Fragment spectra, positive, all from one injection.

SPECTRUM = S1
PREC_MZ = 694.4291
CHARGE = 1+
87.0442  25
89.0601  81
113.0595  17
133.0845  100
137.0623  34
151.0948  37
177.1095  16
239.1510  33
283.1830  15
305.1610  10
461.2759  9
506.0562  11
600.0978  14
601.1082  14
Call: Small ions: 89.0601 C4H9O2+, 87.0442 C4H7O2+. RT 0.7 min.

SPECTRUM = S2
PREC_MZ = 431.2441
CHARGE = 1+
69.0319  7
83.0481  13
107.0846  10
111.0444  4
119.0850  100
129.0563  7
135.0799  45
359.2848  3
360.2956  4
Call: Candidate ion formulas, none certain: C23H36NaO6+, score 0.13. Small ions: 119.0850 C9H11+. RT 2.7 min.

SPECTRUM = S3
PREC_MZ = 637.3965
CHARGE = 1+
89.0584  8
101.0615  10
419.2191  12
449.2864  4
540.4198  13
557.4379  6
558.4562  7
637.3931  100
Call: Best ion formula, uncertain: C30H62KO11+. This ion alone may not settle the call. RT 3.1 min.

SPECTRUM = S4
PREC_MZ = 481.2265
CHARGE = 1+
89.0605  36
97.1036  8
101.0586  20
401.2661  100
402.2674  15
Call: Best ion formula, uncertain: C20H42KO8S+. This ion alone may not settle the call. RT 3.1 min.
Annotated peaks: 89.0605: C4H9O2+ | 101.0586: C5H9O2+ | 401.2661: C20H42KO5+ loss of SO3

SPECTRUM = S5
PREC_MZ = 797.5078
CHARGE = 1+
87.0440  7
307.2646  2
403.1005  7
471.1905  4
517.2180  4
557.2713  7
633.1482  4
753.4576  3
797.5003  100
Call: Best ion formula, uncertain: C38H78KO14+. This ion alone may not settle the call. RT 3.2 min.

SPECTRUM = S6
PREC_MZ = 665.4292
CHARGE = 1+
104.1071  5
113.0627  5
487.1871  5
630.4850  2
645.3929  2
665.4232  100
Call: Best ion formula, uncertain: C32H66KO11+. This ion alone may not settle the call. RT 3.2 min.

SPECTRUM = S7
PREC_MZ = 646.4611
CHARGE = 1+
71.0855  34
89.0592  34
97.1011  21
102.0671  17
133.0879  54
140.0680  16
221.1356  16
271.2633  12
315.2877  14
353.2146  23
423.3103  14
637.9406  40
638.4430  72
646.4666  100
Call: Small ions: 97.1011 C7H13+, 89.0592 C4H9O2+, 71.0855 C5H11+. RT 3.2 min.

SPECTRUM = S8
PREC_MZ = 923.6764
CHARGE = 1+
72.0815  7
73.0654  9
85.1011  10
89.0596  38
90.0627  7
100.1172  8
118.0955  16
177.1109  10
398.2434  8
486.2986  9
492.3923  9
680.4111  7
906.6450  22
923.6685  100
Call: Mass differences fit NH3 to 906.6450. Small ions: 89.0596 C4H9O2+, 85.1011 C6H13+, 73.0654 C4H9O+, 72.0815 C4H10N+. RT 3.4 min.

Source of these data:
MS platform: 6560 Q-TOF LC/MS
Study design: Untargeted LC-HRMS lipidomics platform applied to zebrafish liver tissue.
Run type: pooled QC
Data set: Lipidomics of zebrafish liver tissues
